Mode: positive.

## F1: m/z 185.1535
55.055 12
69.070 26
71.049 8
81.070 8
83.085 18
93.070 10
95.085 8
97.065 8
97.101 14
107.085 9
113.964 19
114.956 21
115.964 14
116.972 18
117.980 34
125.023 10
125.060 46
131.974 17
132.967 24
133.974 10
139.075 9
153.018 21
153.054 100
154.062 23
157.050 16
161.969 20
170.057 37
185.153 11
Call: Likely formula C11H20O2 ([M+H]+, ion C11H21O2+). Much of the strong signal is not assigned to this ion. Observed at 0.1 min.

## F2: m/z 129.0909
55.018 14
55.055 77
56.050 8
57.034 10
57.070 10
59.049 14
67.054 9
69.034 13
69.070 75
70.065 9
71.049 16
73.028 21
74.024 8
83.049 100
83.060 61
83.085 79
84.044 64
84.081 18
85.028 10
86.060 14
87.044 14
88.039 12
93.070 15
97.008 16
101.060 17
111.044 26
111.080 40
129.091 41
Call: Mass differences fit H2O to 111.080, CH2O2 to 83.085, C2H6O to 83.049, C2H4O2 to 69.070. Fragments with one fitting formula: 111.080 C7H11O+, 101.060 C5H9O2+, 87.044 C4H7O2+, 86.060 C4H8NO+, 85.028 C4H5O2+, 84.081 C5H10N+, 84.044 C4H6NO+, 83.085 C6H11+, 83.060 C4H7N2+, 83.049 C5H7O+, 73.028 C3H5O2+, 71.049 C4H7O+, 70.065 C4H8N+, 69.070 C5H9+, 69.034 C4H5O+, 67.054 C5H7+, 59.049 C3H7O+, 57.070 C4H9+, 57.034 C3H5O+, 56.050 C3H6N+, 55.055 C4H7+, 55.018 C3H3O+. Observed at 0.1 min.

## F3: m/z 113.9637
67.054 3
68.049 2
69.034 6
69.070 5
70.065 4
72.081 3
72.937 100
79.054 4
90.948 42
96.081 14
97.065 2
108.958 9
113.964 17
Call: Probably not a sample metabolite as such: iron adduct ion, FeC2H4NO+. Observed at 0.2 min.

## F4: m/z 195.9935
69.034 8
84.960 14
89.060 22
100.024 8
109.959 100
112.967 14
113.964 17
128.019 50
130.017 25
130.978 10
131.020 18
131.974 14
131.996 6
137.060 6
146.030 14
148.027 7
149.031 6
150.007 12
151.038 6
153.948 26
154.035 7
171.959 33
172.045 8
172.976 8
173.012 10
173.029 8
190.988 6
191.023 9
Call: Probably not a sample metabolite as such: iron adduct ion, FeC6H8N2O2+. This scan alone may not settle the call. Observed at 0.2 min.

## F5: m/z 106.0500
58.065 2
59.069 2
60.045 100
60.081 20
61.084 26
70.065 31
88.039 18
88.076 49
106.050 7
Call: Likely SERINE, NC(CO)C(=O)O (C3H7NO3, [M+H]+). Observed at 0.2 min.

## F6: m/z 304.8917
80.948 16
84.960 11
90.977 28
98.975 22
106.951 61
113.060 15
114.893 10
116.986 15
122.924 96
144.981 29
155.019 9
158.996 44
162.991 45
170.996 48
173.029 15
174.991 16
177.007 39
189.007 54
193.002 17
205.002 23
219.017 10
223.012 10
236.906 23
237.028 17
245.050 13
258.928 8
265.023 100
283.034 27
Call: Unassigned. Observed at 0.2 min.

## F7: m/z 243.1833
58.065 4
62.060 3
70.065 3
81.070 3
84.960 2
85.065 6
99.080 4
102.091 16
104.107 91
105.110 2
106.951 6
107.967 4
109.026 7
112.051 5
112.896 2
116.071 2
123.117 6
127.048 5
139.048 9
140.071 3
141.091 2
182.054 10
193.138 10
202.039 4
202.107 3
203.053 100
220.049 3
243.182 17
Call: Fragments with one fitting formula: 123.117 C9H15+, 104.107 C5H14NO+, 102.091 C5H12NO+. Observed at 0.3 min.

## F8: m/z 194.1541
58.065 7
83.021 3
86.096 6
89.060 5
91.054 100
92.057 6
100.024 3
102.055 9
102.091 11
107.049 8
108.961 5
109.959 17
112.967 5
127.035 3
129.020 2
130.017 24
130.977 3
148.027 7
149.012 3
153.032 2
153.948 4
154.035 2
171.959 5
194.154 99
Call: Likely formula C12H20NO ([M]+, ion C12H20NO+). Observed at 0.3 min.
Structure candidates for C12H20NO [M]+, most likely first: benzyl-(2-hydroxypropyl)-dimethylazanium, CC(O)C[N+](C)(C)Cc1ccccc1 (0.20); benzyl-(3-hydroxypropyl)-dimethylazanium, C[N+](C)(CCCO)Cc1ccccc1 (0.04); none of these (0.76)
Assigned peaks: 58.065: C3H8N+; 86.096: C5H12N+; 91.054: C7H7+; 102.091: C5H12NO+ loss of C7H8; 107.049: C7H7O+ loss of C5H13N; 194.154: C12H20NO+ precursor

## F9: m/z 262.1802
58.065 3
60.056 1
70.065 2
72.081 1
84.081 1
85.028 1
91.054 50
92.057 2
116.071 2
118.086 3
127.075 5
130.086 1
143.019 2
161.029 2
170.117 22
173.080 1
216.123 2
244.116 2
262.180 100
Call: Likely formula C16H24NO2 ([M]+, ion C16H24NO2+). Observed at 0.3 min.
Assigned peaks: 58.065: C3H8N+; 70.065: C4H8N+; 91.054: C7H7+; 116.071: C5H10NO2+; 118.086: C5H12NO2+; 127.075: C7H11O2+; 170.117: C9H16NO2+ loss of C7H8; 262.180: C16H24NO2+ precursor

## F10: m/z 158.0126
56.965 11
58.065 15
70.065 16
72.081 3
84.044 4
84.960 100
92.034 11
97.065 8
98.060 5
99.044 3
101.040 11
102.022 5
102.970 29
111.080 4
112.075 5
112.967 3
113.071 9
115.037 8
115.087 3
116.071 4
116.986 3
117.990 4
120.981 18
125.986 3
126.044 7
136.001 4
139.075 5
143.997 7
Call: Likely inorganic or metal-containing ion. This scan alone may not settle the call. Observed at 0.3 min.

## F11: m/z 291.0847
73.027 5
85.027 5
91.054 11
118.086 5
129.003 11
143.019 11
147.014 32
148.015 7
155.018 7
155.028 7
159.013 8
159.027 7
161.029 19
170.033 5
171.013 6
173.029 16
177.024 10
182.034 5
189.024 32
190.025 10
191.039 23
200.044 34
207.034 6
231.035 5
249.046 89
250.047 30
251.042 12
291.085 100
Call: Fragments with one fitting formula: 118.086 C5H12NO2+, 91.054 C7H7+. Observed at 0.3 min.

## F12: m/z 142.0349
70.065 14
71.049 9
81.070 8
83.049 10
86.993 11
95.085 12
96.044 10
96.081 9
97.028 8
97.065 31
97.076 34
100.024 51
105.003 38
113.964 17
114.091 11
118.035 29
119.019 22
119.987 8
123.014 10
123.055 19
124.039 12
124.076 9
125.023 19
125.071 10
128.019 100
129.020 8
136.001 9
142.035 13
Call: Mass differences fit C2H2O to 100.024. Observed at 0.3 min.

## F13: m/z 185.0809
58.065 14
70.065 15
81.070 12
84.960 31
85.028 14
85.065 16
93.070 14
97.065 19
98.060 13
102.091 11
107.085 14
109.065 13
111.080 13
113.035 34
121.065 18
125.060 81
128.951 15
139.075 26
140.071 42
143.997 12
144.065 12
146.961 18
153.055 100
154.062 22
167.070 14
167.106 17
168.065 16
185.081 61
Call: Mass differences fit CH4O to 153.055, CH2O2 to 139.075, C2H4O2 to 125.060, CH2O2 + H2O to 121.065. Fragments with one fitting formula: 153.055 C8H9O3+, 144.065 C6H10NO3+, 140.071 C7H10NO2+, 139.075 C8H11O2+, 125.060 C7H9O2+, 121.065 C8H9O+, 113.035 C4H5N2O2+, 111.080 C7H11O+, 109.065 C7H9O+, 107.085 C8H11+, 97.065 C6H9O+, 93.070 C7H9+, 85.065 C5H9O+, 85.028 C4H5O2+, 81.070 C6H9+. Observed at 0.4 min.

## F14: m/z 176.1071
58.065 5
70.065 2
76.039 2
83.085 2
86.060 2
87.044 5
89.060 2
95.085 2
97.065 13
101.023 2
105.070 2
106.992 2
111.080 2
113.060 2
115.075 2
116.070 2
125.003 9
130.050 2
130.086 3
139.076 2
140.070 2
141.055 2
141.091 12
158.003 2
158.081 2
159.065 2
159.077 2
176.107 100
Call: Likely formula C11H13NO ([M+H]+, ion C11H14NO+). Observed at 0.4 min.

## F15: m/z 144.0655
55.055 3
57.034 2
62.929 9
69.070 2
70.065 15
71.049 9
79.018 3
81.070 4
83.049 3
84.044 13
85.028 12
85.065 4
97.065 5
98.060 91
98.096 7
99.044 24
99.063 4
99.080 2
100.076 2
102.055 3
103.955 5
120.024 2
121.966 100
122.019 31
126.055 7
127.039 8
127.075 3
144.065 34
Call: Composition C6H10NO3+; not identified further. Observed at 0.4 min.
Assigned peaks: 70.065: C4H8N+ loss of C2H2O3; 71.049: C4H7O+ loss of C2H3NO2; 84.044: C4H6NO+ loss of C2H4O2; 85.028: C4H5O2+ loss of C2H5NO; 85.065: C5H9O+ loss of CHNO2; 98.060: C5H8NO+ loss of CH2O2; 99.044: C5H7O2+ loss of CH3NO; 126.055: C6H8NO2+ loss of H2O; 127.039: C6H7O3+ loss of NH3; 144.065: C6H10NO3+ precursor

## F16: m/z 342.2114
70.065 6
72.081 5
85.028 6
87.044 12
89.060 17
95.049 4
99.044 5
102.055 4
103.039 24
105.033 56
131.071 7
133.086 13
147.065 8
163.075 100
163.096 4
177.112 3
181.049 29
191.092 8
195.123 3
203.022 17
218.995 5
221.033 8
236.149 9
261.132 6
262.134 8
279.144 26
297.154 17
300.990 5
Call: Likely formula C14H28O8 ([M+NH4]+, ion C14H32NO8+). This scan alone may not settle the call. Observed at 0.5 min.
Assigned peaks: 85.028: C4H5O2+; 87.044: C4H7O2+; 89.060: C4H9O2+; 95.049: C6H7O+; 99.044: C5H7O2+; 103.039: C4H7O3+; 105.033: C7H5O+; 131.071: C6H11O3+; 133.086: C6H13O3+; 147.065: C6H11O4+; 163.075: C10H11O2+; 163.096: C7H15O4+; 181.049: C9H9O4+; 236.149: C10H22NO5+; 279.144: C12H23O7+ loss of C2H9NO; 297.154: C12H25O8+ loss of C2H7N

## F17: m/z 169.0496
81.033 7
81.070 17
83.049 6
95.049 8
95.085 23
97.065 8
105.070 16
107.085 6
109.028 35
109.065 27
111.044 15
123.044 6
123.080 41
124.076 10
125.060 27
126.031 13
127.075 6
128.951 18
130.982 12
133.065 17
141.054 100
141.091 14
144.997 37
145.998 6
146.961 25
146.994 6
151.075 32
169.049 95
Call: Likely formula C8H8O4 ([M+H]+, ion C8H9O4+). Observed at 0.6 min.

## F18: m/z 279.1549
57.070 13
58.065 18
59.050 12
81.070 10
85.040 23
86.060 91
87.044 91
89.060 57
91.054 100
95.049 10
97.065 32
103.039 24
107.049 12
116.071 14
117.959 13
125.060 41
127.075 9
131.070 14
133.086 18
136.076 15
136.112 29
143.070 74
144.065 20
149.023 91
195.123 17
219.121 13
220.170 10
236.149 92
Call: Best ion formula, uncertain: C11H23N2O6+. Another ion of the same compound would help confirm this. Observed at 0.6 min.
Assigned peaks: 57.070: C4H9+; 58.065: C3H8N+; 59.050: C3H7O+; 81.070: C6H9+; 85.040: C3H5N2O+; 86.060: C4H8NO+; 87.044: C4H7O2+; 89.060: C4H9O2+; 91.054: C7H7+; 95.049: C6H7O+; 97.065: C6H9O+; 103.039: C4H7O3+; 107.049: C7H7O+; 116.071: C5H10NO2+; 125.060: C7H9O2+; 127.075: C7H11O2+; 131.070: C6H11O3+; 133.086: C6H13O3+; 136.076: C8H10NO+; 136.112: C9H14N+; 143.070: C7H11O3+; 144.065: C6H10NO3+; 149.023: C8H5O3+; 195.123: C8H19O5+ loss of C3H4N2O; 236.149: C10H22NO5+ loss of HNCO

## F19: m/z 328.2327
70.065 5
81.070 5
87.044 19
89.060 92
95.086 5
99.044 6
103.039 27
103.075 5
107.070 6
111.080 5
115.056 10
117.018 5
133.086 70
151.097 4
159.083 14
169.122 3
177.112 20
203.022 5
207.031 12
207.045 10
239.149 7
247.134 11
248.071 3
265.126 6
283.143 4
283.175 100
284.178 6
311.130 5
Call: Likely formula C14H30O7 ([M+NH4]+, ion C14H34NO7+). Observed at 0.6 min.
Structure candidates for C14H30O7 [M+NH4]+, most likely first: CCOCCOCCOCCOCCOCCOCCO (0.31); CCC(O)COCCOCCOCCOCCOCCO (0.04); none of these (0.65)
Assigned peaks: 81.070: C6H9+; 87.044: C4H7O2+; 89.060: C4H9O2+; 95.086: C7H11+; 99.044: C5H7O2+; 103.039: C4H7O3+; 103.075: C5H11O2+; 107.070: C4H11O3+; 111.080: C7H11O+; 117.018: C4H5O4+; 133.086: C6H13O3+; 151.097: C6H15O4+; 177.112: C8H17O4+; 239.149: C10H23O6+ loss of C4H11NO; 283.175: C12H27O7+ loss of C2H7N

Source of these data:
Source given for the study: built environment
Acquired on: Q Exactive
Study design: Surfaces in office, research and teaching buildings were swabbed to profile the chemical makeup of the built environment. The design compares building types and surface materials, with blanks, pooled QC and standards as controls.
Extract: 50% ethanol
Method: C18 positive ESI Q Exactive Plus
Material: plastic surface swab
Surface location: water_fountain
Setting: research building
Project: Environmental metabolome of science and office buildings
Tags: built environment
